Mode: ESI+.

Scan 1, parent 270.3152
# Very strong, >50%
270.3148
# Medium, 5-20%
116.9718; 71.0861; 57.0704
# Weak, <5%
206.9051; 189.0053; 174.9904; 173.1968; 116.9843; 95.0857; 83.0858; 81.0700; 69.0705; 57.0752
The ion is C18H40N+. Eluted at 310 s.

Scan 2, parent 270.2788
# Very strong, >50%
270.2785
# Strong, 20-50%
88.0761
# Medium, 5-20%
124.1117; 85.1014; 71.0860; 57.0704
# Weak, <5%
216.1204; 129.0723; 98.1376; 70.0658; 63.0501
[M+H]+ of C17H35NO; a weak lead is 4-tridecylmorpholine, CCCCCCCCCCCCCN1CCOCC1 or something close to it. Eluted at 244 s.
Candidates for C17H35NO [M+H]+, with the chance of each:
  4-tridecylmorpholine, CCCCCCCCCCCCCN1CCOCC1 0.63
  4-(11-methyldodecyl)morpholine, CC(C)CCCCCCCCCCN1CCOCC1 0.03
  none of these 0.34
Peak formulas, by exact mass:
  m/z 57.0704 C4H9+
  m/z 70.0658 C4H8N+
  m/z 71.0860 C5H11+
  m/z 85.1014 C6H13+
  m/z 88.0761 C4H10NO+
  m/z 124.1117 C8H14N+
  m/z 270.2785 precursor

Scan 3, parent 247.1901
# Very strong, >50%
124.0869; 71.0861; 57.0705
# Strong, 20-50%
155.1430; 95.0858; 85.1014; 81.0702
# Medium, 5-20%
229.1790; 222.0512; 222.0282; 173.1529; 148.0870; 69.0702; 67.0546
The ion is C13H27O4+. Eluted at 278 s.
Peak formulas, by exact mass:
  m/z 57.0705 C4H9+
  m/z 67.0546 C5H7+
  m/z 69.0702 C5H9+
  m/z 71.0861 C5H11+
  m/z 81.0702 C6H9+
  m/z 85.1014 C6H13+
  m/z 95.0858 C7H11+
  m/z 155.1430 C10H19O+
  m/z 173.1529 C10H21O2+

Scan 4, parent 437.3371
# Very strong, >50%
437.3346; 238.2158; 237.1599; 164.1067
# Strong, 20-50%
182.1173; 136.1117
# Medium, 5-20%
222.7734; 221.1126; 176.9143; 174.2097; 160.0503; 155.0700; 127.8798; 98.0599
Fragments with one fitting formula: 160.0503 C8H6N3O+, 155.0700 C8H11O3+, 98.0599 C5H8NO+. Formula: undetermined. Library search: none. Eluted at 257 s.

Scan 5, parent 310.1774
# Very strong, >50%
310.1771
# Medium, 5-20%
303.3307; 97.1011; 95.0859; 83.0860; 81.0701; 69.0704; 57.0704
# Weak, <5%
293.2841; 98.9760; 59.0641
The ion is C18H25NNaO2+. This ion alone may not settle the call. Eluted at 304 s.
Peak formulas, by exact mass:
  m/z 57.0704 C4H9+
  m/z 69.0704 C5H9+
  m/z 81.0701 C6H9+
  m/z 83.0860 C6H11+
  m/z 95.0859 C7H11+
  m/z 97.1011 C7H13+
  m/z 310.1771 precursor

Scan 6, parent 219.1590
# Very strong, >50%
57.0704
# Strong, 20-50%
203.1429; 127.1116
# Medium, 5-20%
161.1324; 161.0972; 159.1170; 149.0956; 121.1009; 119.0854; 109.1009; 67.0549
Likely formula C11H22O4 ([M+H]+, ion C11H23O4+). Eluted at 222 s.
Peak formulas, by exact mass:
  m/z 57.0704 C4H9+
  m/z 67.0549 C5H7+
  m/z 109.1009 C8H13+
  m/z 119.0854 C9H11+
  m/z 121.1009 C9H13+
  m/z 127.1116 C8H15O+
  m/z 149.0956 C10H13O+

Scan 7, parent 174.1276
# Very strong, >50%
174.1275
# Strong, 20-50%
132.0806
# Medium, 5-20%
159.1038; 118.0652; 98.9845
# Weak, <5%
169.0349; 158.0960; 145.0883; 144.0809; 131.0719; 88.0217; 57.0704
Likely 2,2,4-Trimethyl-1,2-dihydroquinoline, CC1=CC(C)(C)Nc2ccccc21 or a close isomer (C12H15N, [M+H]+). Eluted at 274 s.
Candidates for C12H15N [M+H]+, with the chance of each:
  2,2,4-Trimethyl-1,2-dihydroquinoline, CC1=CC(C)(C)Nc2ccccc21 0.45
  none of these 0.55
Peak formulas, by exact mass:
  m/z 57.0704 C4H9+
  m/z 118.0652 C8H8N+
  m/z 132.0806 C9H10N+
  m/z 144.0809 C10H10N+
  m/z 145.0883 C10H11N+•
  m/z 158.0960 C11H12N+
  m/z 159.1038 C11H13N+•
  m/z 174.1275 precursor

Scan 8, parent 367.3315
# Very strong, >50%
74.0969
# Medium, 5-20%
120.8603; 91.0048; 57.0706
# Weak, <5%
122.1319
Best ion formula, uncertain: C22H43N2O2+. Eluted at 309 s.
Peak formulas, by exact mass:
  m/z 57.0706 C4H9+
  m/z 74.0969 C4H12N+

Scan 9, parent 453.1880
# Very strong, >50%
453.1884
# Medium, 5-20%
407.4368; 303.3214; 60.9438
The ion is C24H30NaO7+. This ion alone may not settle the call. Eluted at 221 s.

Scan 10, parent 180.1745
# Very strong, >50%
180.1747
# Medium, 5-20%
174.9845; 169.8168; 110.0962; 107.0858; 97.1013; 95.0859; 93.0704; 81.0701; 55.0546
The ion is C12H22N+. May be an in-source fragment. Eluted at 220 s.
Peak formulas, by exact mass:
  m/z 55.0546 C4H7+
  m/z 81.0701 C6H9+
  m/z 93.0704 C7H9+
  m/z 95.0859 C7H11+
  m/z 97.1013 C7H13+
  m/z 107.0858 C8H11+
  m/z 110.0962 C7H12N+
  m/z 180.1747 precursor

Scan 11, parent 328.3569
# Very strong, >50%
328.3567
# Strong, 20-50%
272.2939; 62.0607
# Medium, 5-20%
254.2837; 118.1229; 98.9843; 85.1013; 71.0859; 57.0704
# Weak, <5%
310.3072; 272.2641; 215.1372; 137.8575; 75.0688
Likely formula C21H45NO ([M+H]+, ion C21H46NO+). Eluted at 294 s.
Peak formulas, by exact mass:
  m/z 57.0704 C4H9+
  m/z 62.0607 C2H8NO+
  m/z 71.0859 C5H11+
  m/z 85.1013 C6H13+
  m/z 118.1229 C6H16NO+
  m/z 254.2837 C17H36N+
  m/z 328.3567 precursor

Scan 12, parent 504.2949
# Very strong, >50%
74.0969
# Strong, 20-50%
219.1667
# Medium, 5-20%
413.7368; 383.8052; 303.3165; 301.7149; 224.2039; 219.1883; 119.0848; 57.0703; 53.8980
Fragments with one fitting formula: 74.0969 C4H12N+, 57.0703 C4H9+. Formula: undetermined. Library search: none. Eluted at 231 s.

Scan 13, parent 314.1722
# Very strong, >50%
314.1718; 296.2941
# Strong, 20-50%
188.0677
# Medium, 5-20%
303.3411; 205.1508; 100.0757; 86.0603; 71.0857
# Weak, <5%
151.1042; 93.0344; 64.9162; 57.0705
The ion is C17H25NNaO3+. This ion alone may not settle the call. Eluted at 283 s.

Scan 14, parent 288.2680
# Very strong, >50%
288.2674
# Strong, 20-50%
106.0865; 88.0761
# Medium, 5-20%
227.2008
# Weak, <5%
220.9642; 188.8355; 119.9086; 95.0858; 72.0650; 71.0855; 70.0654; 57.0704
Fragments with one fitting formula: 88.0761 C4H10NO+, 70.0654 C4H8N+, 57.0704 C4H9+. Formula: undetermined. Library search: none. Eluted at 290 s.

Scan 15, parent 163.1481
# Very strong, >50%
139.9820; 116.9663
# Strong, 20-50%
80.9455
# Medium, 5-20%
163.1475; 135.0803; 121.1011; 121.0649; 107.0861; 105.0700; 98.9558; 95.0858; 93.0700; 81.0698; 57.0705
The ion is C12H19+. May be an in-source fragment. Some main peaks are unassigned, so the spectrum may be mixed. Eluted at 220 s.

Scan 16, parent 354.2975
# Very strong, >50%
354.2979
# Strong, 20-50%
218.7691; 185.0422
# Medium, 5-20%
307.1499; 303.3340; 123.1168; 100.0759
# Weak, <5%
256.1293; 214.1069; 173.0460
The ion is C19H41NNaO3+. This ion alone may not settle the call. Eluted at 244 s.

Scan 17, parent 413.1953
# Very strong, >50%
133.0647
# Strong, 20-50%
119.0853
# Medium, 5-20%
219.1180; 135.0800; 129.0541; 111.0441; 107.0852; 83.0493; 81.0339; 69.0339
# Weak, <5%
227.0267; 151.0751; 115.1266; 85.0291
Best ion formula, uncertain: C24H29O6+. Eluted at 274 s.
Peak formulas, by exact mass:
  m/z 69.0339 C4H5O+
  m/z 81.0339 C5H5O+
  m/z 83.0493 C5H7O+
  m/z 107.0852 C8H11+
  m/z 111.0441 C6H7O2+
  m/z 119.0853 C9H11+
  m/z 129.0541 C6H9O3+
  m/z 133.0647 C9H9O+
  m/z 135.0800 C9H11O+
  m/z 151.0751 C9H11O2+
  m/z 219.1180 C17H15+

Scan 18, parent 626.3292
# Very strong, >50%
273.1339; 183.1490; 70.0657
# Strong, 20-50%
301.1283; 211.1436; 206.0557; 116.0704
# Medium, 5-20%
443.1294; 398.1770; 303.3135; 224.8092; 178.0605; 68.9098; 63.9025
Likely formula C31H43N7O7 ([M+H]+, ion C31H44N7O7+). Eluted at 222 s.
Peak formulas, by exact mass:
  m/z 70.0657 C4H8N+
  m/z 116.0704 C5H10NO2+
  m/z 178.0605 C8H8N3O2+
  m/z 183.1490 C10H19N2O+
  m/z 206.0557 C9H8N3O3+
  m/z 211.1436 C11H19N2O2+
  m/z 273.1339 C13H21O6+
  m/z 301.1283 C14H21O7+

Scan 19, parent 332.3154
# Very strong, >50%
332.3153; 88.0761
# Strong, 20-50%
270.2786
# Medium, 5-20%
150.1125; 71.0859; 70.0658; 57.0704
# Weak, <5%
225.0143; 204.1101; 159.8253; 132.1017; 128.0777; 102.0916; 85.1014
Likely formula C19H41NO3 ([M+H]+, ion C19H42NO3+). Eluted at 236 s.
Candidates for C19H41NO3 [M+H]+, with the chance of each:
  CCCCCCCCCCCCCN(CCO)CCOCCO (in silico) 0.20
  none of these 0.80
Peak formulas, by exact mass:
  m/z 57.0704 C4H9+
  m/z 70.0658 C4H8N+
  m/z 71.0859 C5H11+
  m/z 85.1014 C6H13+
  m/z 88.0761 C4H10NO+
  m/z 102.0916 C5H12NO+
  m/z 132.1017 C6H14NO2+
  m/z 150.1125 C6H16NO3+
  m/z 270.2786 C17H36NO+
  m/z 332.3153 precursor

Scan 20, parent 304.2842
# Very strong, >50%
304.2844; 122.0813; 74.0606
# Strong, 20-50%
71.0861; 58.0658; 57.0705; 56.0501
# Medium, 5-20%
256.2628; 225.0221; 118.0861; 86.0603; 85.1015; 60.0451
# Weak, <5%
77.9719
[M+H]+ of C17H37NO3; a weak lead is N,N-bis(2-hydroxyethyl)tridecan-1-amine oxide, CCCCCCCCCCCCC[N+]([O-])(CCO)CCO or something close to it. Eluted at 241 s.
Candidates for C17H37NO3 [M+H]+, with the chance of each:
  N,N-bis(2-hydroxyethyl)tridecan-1-amine oxide, CCCCCCCCCCCCC[N+]([O-])(CCO)CCO 0.51
  CCCCCCCCCCCC(C)[N+]([O-])(CCO)CCO (in silico) 0.03
  none of these 0.46
Peak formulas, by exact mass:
  m/z 56.0501 C3H6N+
  m/z 57.0705 C4H9+
  m/z 58.0658 C3H8N+
  m/z 60.0451 C2H6NO+
  m/z 71.0861 C5H11+
  m/z 74.0606 C3H8NO+
  m/z 85.1015 C6H13+
  m/z 86.0603 C4H8NO+
  m/z 118.0861 C5H12NO2+
  m/z 122.0813 C4H12NO3+
  m/z 304.2844 precursor

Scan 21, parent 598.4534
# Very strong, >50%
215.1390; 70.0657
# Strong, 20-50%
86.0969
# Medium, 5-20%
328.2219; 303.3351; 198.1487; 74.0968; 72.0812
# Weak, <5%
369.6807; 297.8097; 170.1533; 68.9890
Fragments with one fitting formula: 86.0969 C5H12N+, 74.0968 C4H12N+, 72.0812 C4H10N+, 70.0657 C4H8N+. Commonly read as 86.0969 (leucine or isoleucine immonium), 70.0657 (proline immonium), though other structures fit. Formula: undetermined. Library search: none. Eluted at 254 s.

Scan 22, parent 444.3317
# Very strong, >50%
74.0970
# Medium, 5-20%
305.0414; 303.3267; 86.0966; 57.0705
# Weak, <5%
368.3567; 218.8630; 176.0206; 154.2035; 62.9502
Tentative formulas, best first: C24H46NO6+ (43% of fragment height). Under C24H46NO6+: fragments: 86.0966 C5H12N+, 74.0970 C4H12N+, 57.0705 C4H9+. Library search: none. Eluted at 255 s.

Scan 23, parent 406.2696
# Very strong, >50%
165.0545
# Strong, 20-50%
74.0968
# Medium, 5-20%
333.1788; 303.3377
Best ion formula, uncertain: C22H36N3O4+. Eluted at 299 s.
Peak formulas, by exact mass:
  m/z 74.0968 C4H12N+
  m/z 165.0545 C9H9O3+

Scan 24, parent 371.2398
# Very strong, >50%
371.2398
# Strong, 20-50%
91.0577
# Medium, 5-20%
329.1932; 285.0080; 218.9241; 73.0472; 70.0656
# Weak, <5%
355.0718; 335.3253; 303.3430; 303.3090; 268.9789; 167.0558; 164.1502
Probably not a sample metabolite as such: calcium adduct ion, CaC18H39N2OS+. Eluted at 231 s.

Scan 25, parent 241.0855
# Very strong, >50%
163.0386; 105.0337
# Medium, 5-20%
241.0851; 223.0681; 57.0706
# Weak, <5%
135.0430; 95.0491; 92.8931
Likely formula C15H12O3 ([M+H]+, ion C15H13O3+). Eluted at 291 s.
Peak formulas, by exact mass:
  m/z 95.0491 C6H7O+
  m/z 105.0337 C7H5O+
  m/z 163.0386 C9H7O3+
  m/z 241.0851 precursor

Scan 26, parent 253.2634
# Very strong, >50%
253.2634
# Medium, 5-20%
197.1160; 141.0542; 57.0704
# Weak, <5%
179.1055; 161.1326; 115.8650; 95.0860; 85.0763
Best ion formula, uncertain: C16H33N2+. This ion alone may not settle the call. Eluted at 265 s.

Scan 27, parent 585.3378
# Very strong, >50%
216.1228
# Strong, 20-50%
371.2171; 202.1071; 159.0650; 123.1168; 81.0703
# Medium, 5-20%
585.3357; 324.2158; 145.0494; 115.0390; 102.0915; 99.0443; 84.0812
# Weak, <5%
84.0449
Best ion formula, uncertain: C29H49N2O10+. Eluted at 224 s.
Peak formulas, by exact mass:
  m/z 81.0703 C6H9+
  m/z 84.0449 C4H6NO+
  m/z 84.0812 C5H10N+
  m/z 99.0443 C5H7O2+
  m/z 102.0915 C5H12NO+
  m/z 115.0390 C5H7O3+
  m/z 123.1168 C9H15+
  m/z 145.0494 C6H9O4+
  m/z 159.0650 C7H11O4+
  m/z 202.1071 C9H16NO4+
  m/z 216.1228 C10H18NO4+
  m/z 371.2171 C18H31N2O6+
  m/z 585.3357 precursor

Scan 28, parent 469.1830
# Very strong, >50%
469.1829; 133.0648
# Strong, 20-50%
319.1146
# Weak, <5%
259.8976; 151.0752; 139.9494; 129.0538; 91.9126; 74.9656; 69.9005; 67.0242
Best ion formula, uncertain: C24H30NaO8+. Eluted at 248 s.
Peak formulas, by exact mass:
  m/z 133.0648 C9H9O+
  m/z 151.0752 C9H11O2+
  m/z 319.1146 C15H20NaO6+
  m/z 469.1829 precursor

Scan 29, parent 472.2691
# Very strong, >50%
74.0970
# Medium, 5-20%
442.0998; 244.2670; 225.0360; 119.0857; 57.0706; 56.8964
Fragments with one fitting formula: 119.0857 C9H11+, 74.0970 C4H12N+. Tentative formulas, best first: C27H38NO6+ (51% of fragment height). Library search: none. Eluted at 311 s.

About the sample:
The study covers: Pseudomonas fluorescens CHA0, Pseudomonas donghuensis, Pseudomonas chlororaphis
Acquired on: Q Exactive HF
Preparation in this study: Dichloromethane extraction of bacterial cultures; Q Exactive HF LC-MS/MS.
Sample metadata: extract: dichloromethane
Dataset: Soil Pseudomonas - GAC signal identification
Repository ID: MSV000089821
